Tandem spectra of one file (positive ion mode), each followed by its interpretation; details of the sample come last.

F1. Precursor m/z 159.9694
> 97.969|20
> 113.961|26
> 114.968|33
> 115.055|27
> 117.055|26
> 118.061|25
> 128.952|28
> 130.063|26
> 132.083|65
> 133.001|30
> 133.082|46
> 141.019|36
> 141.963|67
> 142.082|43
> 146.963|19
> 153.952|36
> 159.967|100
Reads as inorganic or metal-containing ion. A better scan would help confirm this. (p = 0.78). Observed at 1.6 min.

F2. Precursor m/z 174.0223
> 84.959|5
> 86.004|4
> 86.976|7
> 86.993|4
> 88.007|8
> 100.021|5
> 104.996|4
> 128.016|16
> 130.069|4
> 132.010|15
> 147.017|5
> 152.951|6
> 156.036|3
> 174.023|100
Best ion formula, uncertain: C6H8NO3S+. This spectrum alone may not be enough to confirm it. Observed at 1.4 min.

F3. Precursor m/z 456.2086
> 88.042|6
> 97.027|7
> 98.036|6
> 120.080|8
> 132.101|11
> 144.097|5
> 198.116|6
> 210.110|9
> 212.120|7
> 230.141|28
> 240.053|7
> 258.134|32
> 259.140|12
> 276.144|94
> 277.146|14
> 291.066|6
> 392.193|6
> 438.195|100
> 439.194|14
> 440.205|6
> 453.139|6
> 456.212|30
Best ion formula, uncertain: C18H34NO12+. This spectrum alone may not be enough to confirm it. Observed at 0.7 min.

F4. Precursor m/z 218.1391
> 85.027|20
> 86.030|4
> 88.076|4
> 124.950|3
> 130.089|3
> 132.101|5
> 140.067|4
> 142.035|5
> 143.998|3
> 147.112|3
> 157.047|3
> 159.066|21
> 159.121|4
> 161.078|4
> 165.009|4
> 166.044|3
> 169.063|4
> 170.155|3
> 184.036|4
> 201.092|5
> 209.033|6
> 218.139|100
Ion formula C10H20NO4+; adduct and structure open. Observed at 0.4 min.

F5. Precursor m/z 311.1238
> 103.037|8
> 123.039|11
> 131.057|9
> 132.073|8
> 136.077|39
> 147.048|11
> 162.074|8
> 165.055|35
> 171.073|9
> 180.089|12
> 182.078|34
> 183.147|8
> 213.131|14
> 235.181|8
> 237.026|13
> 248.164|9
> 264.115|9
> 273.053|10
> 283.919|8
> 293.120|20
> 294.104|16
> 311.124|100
[M+H]+ of C14H18N2O6; probably Glutamyltyrosine, NC(CCC(=O)NC(Cc1ccc(O)cc1)C(=O)O)C(=O)O or a near isomer. Observed at 1.1 min.

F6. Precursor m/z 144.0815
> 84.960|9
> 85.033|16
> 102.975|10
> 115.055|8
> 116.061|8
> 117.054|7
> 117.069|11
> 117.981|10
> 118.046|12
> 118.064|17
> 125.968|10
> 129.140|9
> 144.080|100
Best ion formula, uncertain: C10H10N+. A better scan would help confirm this. Observed at 1.3 min.

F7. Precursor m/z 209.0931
> 84.963|12
> 94.067|23
> 99.004|8
> 108.037|9
> 119.072|12
> 120.047|13
> 132.042|5
> 136.078|49
> 146.061|40 (C9H8NO+ loss of CH5NO2)
> 146.972|5
> 150.028|6
> 150.056|24 (C8H8NO2+ loss of C2H5NO)
> 163.088|11 (C9H11N2O+ loss of CH2O2)
> 166.054|5
> 166.090|9
> 174.015|10
> 174.056|21 (C10H8NO2+ loss of H2O + NH3)
> 175.058|10
> 190.057|5
> 192.067|100 (C10H10NO3+ loss of NH3)
> 193.062|17 (C9H9N2O3+ loss of CH4)
> 209.092|77 (C10H13N2O3+ precursor)
[M+H]+ of C10H12N2O3: Kynurenine, Nc1ccccc1C(=O)CC(N)C(=O)O. Class: Organooxygen compounds. A better scan would help confirm this. (p = 0.93). Observed at 0.6 min.
Candidates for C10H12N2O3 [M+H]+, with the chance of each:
Kynurenine, Nc1ccccc1C(=O)CC(N)C(=O)O: 0.93
other: 0.07

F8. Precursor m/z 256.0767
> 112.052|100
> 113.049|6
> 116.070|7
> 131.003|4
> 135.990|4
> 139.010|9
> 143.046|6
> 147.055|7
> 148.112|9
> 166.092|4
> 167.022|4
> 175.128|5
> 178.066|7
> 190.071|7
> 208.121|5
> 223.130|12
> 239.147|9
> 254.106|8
Low-mass fragments fit 143.046 C5H7N2O3+. Formula: undetermined. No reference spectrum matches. Observed at 1.5 min.

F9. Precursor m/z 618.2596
> 85.029|7 (C4H5O2+)
> 97.029|4
> 132.102|4
> 145.047|7
> 164.110|4
> 210.115|8 (C11H16NO3+)
> 211.116|3
> 230.138|19
> 231.142|5
> 258.138|14
> 259.130|4
> 276.093|5 (C7H18NO10+)
> 276.145|100 (C12H22NO6+)
> 277.150|12
> 392.181|5
> 438.199|24 (C18H32NO11+ loss of C6H12O6)
> 439.206|7
> 582.246|5
> 600.251|59 (C24H42NO16+ loss of H2O)
> 601.255|19
> 602.265|7
> 618.259|38 (C24H44NO17+ precursor)
Ion C24H44NO17+, likely [M+H]+ of C24H43NO17; structure open. (p = 0.84). Observed at 0.7 min.

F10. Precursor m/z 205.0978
> 86.009|1
> 115.036|1
> 117.056|1
> 118.062|4
> 120.067|1
> 130.066|3
> 132.076|2
> 143.072|2
> 144.079|2
> 146.024|1
> 146.062|15 (C9H8NO+ loss of C2H5NO)
> 147.063|2
> 159.094|3
> 160.094|2
> 171.136|1
> 176.036|3
> 186.022|2
> 187.820|1
> 188.017|2
> 188.071|100 (C11H10NO2+ loss of NH3)
> 189.074|7
> 205.099|32 (C11H13N2O2+ precursor)
Ion C11H13N2O2+, likely [M+H]+ of C11H12N2O2; structure open. A better scan would help confirm this. (p = 0.85). Observed at 1.3 min.
Candidates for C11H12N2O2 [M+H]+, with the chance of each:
2-(1H-indol-3-ylmethylamino)acetic acid, O=C(O)CNCc1c[nH]c2ccccc12: 0.11
Tryptophan, NC(Cc1c[nH]c2ccccc12)C(=O)O: 0.05
other: 0.84

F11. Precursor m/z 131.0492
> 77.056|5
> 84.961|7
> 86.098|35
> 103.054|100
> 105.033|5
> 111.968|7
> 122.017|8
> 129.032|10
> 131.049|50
Losses from the precursor: CO to 103.054. Low-mass fragments fit 103.054 C8H7+. Formula: undetermined. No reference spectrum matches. Observed at 0.8 min.

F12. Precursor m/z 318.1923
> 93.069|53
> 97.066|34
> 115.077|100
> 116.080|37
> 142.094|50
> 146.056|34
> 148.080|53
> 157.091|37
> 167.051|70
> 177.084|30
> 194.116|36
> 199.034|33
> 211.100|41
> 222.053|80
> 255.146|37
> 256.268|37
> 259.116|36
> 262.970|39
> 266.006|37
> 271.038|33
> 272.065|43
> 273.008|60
Low-mass fragments fit 115.077 C6H11O2+, 93.069 C7H9+. Formula: undetermined. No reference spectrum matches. Observed at 1.6 min.

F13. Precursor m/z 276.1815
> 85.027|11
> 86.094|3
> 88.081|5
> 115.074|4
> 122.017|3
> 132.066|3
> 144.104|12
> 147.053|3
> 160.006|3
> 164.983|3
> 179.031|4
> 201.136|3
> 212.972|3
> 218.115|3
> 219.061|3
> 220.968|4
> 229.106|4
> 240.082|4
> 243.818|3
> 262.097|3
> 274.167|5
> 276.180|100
Low-mass fragments fit 132.066 C5H10NO3+. Formula: undetermined. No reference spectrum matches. Observed at 1.3 min.

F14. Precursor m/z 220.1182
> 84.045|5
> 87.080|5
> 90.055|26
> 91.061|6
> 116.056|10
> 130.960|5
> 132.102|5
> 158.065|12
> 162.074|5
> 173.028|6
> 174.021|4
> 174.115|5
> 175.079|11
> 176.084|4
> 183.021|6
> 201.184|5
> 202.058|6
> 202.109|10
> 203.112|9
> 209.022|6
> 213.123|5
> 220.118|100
Tentatively pantothenic acid, CC(C)(CO)C(O)C(=O)NCCC(=O)O (C9H17NO5, [M+H]+). Observed at 0.7 min.

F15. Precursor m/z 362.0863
> 86.094|1
> 97.030|7
> 119.036|3
> 129.100|2
> 132.102|5 (C6H14NO2+)
> 135.092|1
> 136.063|100 (C5H6N5+)
> 137.063|3
> 167.091|1
> 168.069|1
> 176.013|1
> 182.081|4
> 185.055|1
> 195.128|2
> 201.128|1
> 250.086|2
> 274.031|2
> 296.179|1
> 316.141|1
> 339.116|1
> 360.035|3
> 362.089|36 (C11H17N5O7P+ precursor)
Ion C11H17N5O7P+, likely [M+H]+ of C11H16N5O7P; structure open. (p = 0.95). Observed at 0.5 min.
Candidates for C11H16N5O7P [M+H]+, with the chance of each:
COP(=O)(O)OCC1OC(n2cnc3c(N)ncnc32)C(O)C1O: 0.21
2'-O-methyladenosine 5'-monophosphate, COC1C(O)C(COP(=O)(O)O)OC1n1cnc2c(N)ncnc21: 0.04
other: 0.75

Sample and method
Acquired on: maXis
Preparation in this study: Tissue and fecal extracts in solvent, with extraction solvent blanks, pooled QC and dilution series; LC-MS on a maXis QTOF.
Run type: pooled QC
Project: CalTech murine model autism study
Tags: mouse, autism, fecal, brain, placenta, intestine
